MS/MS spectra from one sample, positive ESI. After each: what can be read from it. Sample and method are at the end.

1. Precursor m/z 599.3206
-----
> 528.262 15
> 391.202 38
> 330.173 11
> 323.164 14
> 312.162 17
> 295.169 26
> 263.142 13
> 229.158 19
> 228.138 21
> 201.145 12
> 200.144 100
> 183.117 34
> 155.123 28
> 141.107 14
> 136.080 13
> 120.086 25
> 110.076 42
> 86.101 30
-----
No confident match or formula. tR 250 s.

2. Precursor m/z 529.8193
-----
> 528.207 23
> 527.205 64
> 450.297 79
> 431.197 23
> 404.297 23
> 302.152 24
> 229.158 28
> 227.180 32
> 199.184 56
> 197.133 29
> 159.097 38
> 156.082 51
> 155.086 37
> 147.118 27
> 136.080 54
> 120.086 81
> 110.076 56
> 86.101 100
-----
Unknown. tR 234 s.

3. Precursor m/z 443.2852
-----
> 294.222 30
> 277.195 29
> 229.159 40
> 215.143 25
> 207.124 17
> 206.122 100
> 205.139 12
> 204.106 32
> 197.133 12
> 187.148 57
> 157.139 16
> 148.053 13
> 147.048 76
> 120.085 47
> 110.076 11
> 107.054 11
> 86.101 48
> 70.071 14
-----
Best ion formula, uncertain: C21H39N4O6+. This scan alone may not settle the call. tR 213 s.

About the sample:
Species: Mus musculus
Mass spectrometer: impact
Preparation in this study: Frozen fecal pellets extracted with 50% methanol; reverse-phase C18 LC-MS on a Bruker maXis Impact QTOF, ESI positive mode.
Sample metadata: time: day 7 post-infection; health: Chagas disease (infected); method: LC-MS C18 positive ESI, maXis Impact; material: feces; latitude and longitude as deposited: 32.84 N, 117.26 W; extract: 50% methanol; infection phase: post; treatment: Trypanosoma cruzi infection (CL+Luc)
